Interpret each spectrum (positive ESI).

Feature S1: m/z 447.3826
189.1273; 100 C13H17O+ / 149.0962; 83 C10H13O+
175.1117; 12 C12H15O+ / 133.7086; 6
125.4704; 5 / 71.7324; 5
238.4633; 5 / 90.4483; 5
78.8360; 4 / 68.6580; 4
62.5378; 4
ID: Composition C29H51O3+; not identified further. This ion alone may not settle the call. (p = 0.92). Retention 6.2 min.

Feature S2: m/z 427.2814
427.2821; 100 precursor / 149.0956; 24 C10H13O+
165.0909; 5 C10H13O2+ / 81.0700; 4 C6H9+
146.8665; 3 / 115.0356; 3
121.0122; 3 / 90.9765; 3
59.0495; 3 C3H7O+
ID: Likely formula C25H40O4 ([M+Na]+, ion C25H40NaO4+). This scan alone may not settle the call. (p = 0.72). Retention 6.4 min.

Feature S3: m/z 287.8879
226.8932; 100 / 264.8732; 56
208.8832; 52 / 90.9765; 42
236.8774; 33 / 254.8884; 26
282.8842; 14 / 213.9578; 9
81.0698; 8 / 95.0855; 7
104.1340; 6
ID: Reads as inorganic or metal-containing ion. (p = 0.80). Retention 6.4 min.

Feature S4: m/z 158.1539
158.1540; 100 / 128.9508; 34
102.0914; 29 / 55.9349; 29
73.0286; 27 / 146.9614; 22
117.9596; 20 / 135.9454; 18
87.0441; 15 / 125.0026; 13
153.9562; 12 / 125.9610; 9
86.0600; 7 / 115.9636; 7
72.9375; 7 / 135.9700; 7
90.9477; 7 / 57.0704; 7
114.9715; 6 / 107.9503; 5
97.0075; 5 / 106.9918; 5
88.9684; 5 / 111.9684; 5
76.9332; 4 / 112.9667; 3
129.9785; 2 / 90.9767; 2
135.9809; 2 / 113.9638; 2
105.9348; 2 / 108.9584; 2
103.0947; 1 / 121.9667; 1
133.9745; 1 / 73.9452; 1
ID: Likely formula C9H19NO ([M+H]+, ion C9H20NO+). Some main peaks are unassigned, so the spectrum may be mixed. Retention 6.4 min.

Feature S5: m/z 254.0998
172.0969; 100 C8H14NO3+ loss of C2H3NaO2 / 87.0441; 71 C4H7O2+ loss of C6H10NNaO3
254.0998; 15 precursor / 186.1132; 15 C9H16NO3+ loss of CHNaO2
101.0598; 9 C5H9O2+ loss of C5H8NNaO3 / 95.0856; 8 C7H11+ loss of C3H6NNaO5
194.0782; 5 C8H13NNaO3+ loss of C2H4O2 / 83.0857; 4
173.1006; 4 / 69.0703; 3
109.1009; 3 / 81.0702; 3
97.1012; 3 / 57.0704; 3
86.0601; 2 / 55.0548; 2
105.1031; 2 / 116.8950; 2
177.0871; 2 / 76.0821; 2
ID: Tentatively 2-[acetyl(2-acetyloxyethyl)amino]ethyl acetate, CC(=O)OCCN(CCOC(C)=O)C(C)=O (C10H17NO5, [M+Na]+). (p = 0.64). Retention 6.3 min.
Candidates for C10H17NO5 [M+Na]+, with the chance of each: 2-[acetyl(2-acetyloxyethyl)amino]ethyl acetate, CC(=O)OCCN(CCOC(C)=O)C(C)=O (0.64); not listed (0.36)

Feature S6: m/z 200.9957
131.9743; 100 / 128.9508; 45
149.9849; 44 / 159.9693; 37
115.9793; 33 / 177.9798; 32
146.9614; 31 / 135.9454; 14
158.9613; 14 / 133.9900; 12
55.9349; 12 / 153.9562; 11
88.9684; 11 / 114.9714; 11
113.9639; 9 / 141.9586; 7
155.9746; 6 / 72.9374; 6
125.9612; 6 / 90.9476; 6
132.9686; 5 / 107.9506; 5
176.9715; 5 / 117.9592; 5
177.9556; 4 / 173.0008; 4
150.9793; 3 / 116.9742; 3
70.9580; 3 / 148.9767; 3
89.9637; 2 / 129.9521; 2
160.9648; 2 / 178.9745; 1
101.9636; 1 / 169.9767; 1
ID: Reads as inorganic or metal-containing ion. (p = 0.80). Retention 6.2 min.

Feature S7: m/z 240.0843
172.0969; 100 C8H14NO3+ loss of CHNaO2 / 87.0441; 81 C4H7O2+ loss of C5H8NNaO3
158.0814; 25 C7H12NO3+ loss of C2H3NaO2 / 240.0842; 19 precursor
176.9590; 10 / 73.0286; 5 C3H5O2+ loss of C6H10NNaO3
157.9739; 5 / 173.1001; 4
130.9663; 4 / 69.0702; 3
57.0703; 3 / 109.1012; 2
86.0600; 2 / 180.0640; 2
148.9770; 2 / 117.8441; 2
ID: Ion formula probably C9H15NNaO5+. This ion alone may not settle the call. (p = 0.65). Retention 6.3 min.

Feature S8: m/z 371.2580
371.2583; 100 precursor / 235.1693; 36 C15H23O2+ loss of C9H12O
217.1584; 8 C15H21O+ loss of C9H14O2 / 353.2480; 8 C24H33O2+ loss of H2O
135.1168; 8 C10H15+ / 81.0700; 8 C6H9+
161.0958; 7 C11H13O+ / 97.0647; 7 C6H9O+
175.1480; 7 C13H19+ loss of C11H16O3 / 149.0962; 6 C10H13O+
175.1115; 6 C12H15O+ loss of C12H20O2 / 95.0854; 6 C7H11+
107.0854; 6 C8H11+ / 121.1012; 6 C9H13+
163.1117; 5 C11H15O+ / 157.1013; 5 C12H13+
119.0853; 3 C9H11+ / 199.1486; 3 C15H19+ loss of C9H16O3
93.0698; 3 C7H9+ / 133.1013; 2 C10H13+
145.1014; 2 C11H13+ / 149.1324; 2 C11H17+
177.1272; 2 C12H17O+ loss of C12H18O2 / 147.1168; 2 C11H15+
159.1167; 2 C12H15+ / 143.0855; 2 C11H11+
109.1012; 2 C8H13+ / 105.0701; 2 C8H9+
83.0854; 2 C6H11+ / 335.2360; 2 C24H31O+ loss of 2 H2O
173.1328; 2 C13H17+ loss of C11H18O3 / 109.0651; 2 C7H9O+
153.0906; 2 C9H13O2+ / 171.1173; 2 C13H15+
161.1326; 2 C12H17+ / 147.0801; 2 C10H11O+
ID: [M+H]+ of C24H34O3, probably 3-oxochola-4,6-dien-24-oate, CC(CCC(=O)O)C1CCC2C3C=CC4=CC(=O)CCC4(C)C3CCC12C. Class: Steroids and steroid derivatives. (p = 0.85). Retention 6.3 min.
Candidates for C24H34O3 [M+H]+, with the chance of each: 3-oxochola-4,6-dien-24-oate, CC(CCC(=O)O)C1CCC2C3C=CC4=CC(=O)CCC4(C)C3CCC12C (0.85); C=CCC1CC2=CC(=O)CCC2(C)C2CCC3(C)C(CC(=O)O)CCC3C12 (0.03); not listed (0.12)

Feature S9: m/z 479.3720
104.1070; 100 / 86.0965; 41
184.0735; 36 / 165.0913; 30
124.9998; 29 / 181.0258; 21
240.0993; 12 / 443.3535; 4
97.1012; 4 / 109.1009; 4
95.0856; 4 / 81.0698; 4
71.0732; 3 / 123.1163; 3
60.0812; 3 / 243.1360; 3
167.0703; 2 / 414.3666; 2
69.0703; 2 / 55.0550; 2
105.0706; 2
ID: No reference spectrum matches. No formula scored well. By mass alone: 165.0913 C10H13O2+, 104.1070 C5H14NO+, 86.0965 C5H12N+. Possible markers: 104.1070 (choline). Retention 6.4 min.

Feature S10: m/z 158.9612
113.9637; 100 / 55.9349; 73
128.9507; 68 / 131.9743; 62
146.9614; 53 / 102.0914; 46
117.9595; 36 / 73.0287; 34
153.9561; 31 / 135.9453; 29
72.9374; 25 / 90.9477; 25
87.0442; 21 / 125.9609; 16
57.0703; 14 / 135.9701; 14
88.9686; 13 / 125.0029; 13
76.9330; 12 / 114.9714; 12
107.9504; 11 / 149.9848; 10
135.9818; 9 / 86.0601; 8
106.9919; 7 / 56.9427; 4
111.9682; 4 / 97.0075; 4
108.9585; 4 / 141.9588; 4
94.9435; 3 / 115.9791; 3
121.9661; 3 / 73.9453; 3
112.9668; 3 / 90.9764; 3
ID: Reads as inorganic or metal-containing ion. (p = 0.80). Retention 6.4 min.

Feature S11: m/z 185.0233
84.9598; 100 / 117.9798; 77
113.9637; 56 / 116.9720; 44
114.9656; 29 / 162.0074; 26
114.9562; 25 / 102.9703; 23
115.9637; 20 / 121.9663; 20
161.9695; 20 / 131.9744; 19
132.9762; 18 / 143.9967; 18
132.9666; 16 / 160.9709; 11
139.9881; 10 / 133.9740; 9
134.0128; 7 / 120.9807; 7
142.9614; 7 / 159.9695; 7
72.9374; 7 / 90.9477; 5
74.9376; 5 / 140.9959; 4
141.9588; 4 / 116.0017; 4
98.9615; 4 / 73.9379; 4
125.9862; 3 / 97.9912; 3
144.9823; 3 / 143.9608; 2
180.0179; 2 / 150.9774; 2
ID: Reads as inorganic or metal-containing ion. (p = 0.80). Retention 6.3 min.

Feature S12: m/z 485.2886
313.2729; 100 C19H37O3+ loss of C3H9O6P / 57.0704; 13 C4H9+
155.0105; 13 C3H8O5P+ / 71.0860; 10 C5H11+
314.2755; 9 / 81.0702; 8 C6H9+
85.1009; 8 C6H13+ / 95.0857; 5 C7H11+
449.2677; 3 / 298.8775; 3
83.0859; 3 / 98.9841; 3
109.1015; 3 / 302.7871; 2
158.8725; 2 / 69.0700; 2
67.0546; 2 / 55.0184; 2
ID: Tentatively the lipid LPG 16:0 (C22H45O9P, [M+H]+). (p = 0.68). Retention 6.4 min.

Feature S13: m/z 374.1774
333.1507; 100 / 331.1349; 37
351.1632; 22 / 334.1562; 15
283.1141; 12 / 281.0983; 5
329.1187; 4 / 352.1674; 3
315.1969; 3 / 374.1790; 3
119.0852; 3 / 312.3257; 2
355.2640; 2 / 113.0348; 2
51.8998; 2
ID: Reads as metal adduct ion. (p = 0.58). Retention 6.3 min.

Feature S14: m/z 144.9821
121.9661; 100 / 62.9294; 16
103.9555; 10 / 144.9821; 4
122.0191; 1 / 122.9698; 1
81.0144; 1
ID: Reads as inorganic or metal-containing ion. (p = 0.80). Retention 6.3 min.

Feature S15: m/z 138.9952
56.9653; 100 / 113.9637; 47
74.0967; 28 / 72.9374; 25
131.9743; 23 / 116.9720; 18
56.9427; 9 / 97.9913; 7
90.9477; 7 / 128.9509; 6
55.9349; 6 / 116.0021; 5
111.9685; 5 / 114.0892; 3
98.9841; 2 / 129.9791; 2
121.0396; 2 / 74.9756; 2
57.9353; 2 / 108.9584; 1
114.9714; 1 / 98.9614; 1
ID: Reads as inorganic or metal-containing ion. (p = 0.80). Retention 6.3 min.

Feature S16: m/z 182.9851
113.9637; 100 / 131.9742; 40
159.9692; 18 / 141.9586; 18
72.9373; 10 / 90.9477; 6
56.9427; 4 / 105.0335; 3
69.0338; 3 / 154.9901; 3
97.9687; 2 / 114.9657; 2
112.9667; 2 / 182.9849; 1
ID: Reads as inorganic or metal-containing ion. (p = 0.80). Retention 6.3 min.

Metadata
Sample origin: Mus musculus
MS platform: Q Exactive
Preparation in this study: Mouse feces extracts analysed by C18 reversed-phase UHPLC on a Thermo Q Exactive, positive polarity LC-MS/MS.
Genotype: wild type
Medium: high-fat diet
Material: feces
Title: SEED - Fpr1
Tags: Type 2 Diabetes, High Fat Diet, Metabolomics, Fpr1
